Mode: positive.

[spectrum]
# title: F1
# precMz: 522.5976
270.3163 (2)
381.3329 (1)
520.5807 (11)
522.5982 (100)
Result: Ion C36H76N+, likely [M+H]+ of C36H75N; structure open. It comes off at 10.7 min.

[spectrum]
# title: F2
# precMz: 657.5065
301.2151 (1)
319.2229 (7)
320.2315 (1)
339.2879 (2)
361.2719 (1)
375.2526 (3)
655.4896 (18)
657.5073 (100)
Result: The ion is C39H70NaO6+. It comes off at 10.8 min.

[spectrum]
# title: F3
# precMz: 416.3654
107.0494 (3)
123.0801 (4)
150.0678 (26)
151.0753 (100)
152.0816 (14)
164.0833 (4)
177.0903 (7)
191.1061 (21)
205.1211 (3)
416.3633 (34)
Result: Candidate ion formulas, none certain: C24H51NO2P+ (score 0.13, explains 51%). It comes off at 10.9 min.

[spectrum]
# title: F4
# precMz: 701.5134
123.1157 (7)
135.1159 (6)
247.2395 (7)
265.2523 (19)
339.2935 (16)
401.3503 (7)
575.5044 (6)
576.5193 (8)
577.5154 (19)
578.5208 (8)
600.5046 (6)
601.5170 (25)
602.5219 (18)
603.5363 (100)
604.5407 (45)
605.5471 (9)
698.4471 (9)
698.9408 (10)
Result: Ion C39H74O8P+, likely [M+H]+ of C39H73O8P; structure open. It comes off at 11.0 min.

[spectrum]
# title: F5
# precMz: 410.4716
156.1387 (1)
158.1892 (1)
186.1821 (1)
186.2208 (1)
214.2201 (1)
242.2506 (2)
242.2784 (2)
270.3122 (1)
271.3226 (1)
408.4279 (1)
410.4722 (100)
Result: Ion formula probably C28H60N+. A better scan would help confirm this. It comes off at 11.1 min.

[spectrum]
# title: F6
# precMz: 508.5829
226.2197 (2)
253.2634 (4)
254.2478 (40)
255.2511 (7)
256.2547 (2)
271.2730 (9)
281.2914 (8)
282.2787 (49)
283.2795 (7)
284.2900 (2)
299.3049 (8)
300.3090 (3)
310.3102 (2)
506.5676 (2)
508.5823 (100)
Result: Ion formula probably C35H74N+. A better scan would help confirm this. It comes off at 11.2 min.

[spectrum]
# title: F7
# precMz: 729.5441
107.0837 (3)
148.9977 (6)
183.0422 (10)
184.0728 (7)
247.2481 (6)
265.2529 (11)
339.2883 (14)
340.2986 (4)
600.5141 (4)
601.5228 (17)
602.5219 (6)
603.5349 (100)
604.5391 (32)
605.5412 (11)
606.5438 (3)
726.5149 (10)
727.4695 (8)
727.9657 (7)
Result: [M+H]+ of C41H77O8P; a weak lead is CCCCCCCCC=CCCCCCCCC(=O)OCC(COP(=O)(O)OCC)OC(=O)CCCCCCCC=CCCCCCCCC or something close to it. Likely class: Glycerophospholipids. It comes off at 11.2 min.
Chance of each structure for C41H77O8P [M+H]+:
- CCCCCCCCC=CCCCCCCCC(=O)OCC(COP(=O)(O)OCC)OC(=O)CCCCCCCC=CCCCCCCCC 0.65
- CCCCCCCCC=CCCCCCCCC(=O)OCC(COP(=O)(OC)OC)OC(=O)CCCCCCCC=CCCCCCCCC 0.07
- CCCCCCCC=CCCCCCCCC(=O)OCC(COP(=O)(O)OCC)OC(=O)CCCCCCCC=CCCCCCCCCC 0.05
- other 0.23
Fragment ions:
- 603.5349 = C39H71O4+ loss of C2H7O4P
- 265.2529 = C18H33O+
- 183.0422 = C5H12O5P+

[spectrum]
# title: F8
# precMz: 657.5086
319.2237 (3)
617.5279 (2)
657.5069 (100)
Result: Ion formula probably C39H70NaO6+. It comes off at 11.2 min.
Fragment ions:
- 657.5069 = precursor
- 319.2237 = C18H32NaO3+

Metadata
Source given for the study: food metagenome
Acquired on: maXis
Preparation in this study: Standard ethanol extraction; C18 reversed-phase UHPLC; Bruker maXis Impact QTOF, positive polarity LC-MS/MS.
Run details: method: C18 RP-UHPLC, positive mode, maXis Impact; extract: ethanol
Dataset: GFOP - Food - Plate11 grain nut
Repository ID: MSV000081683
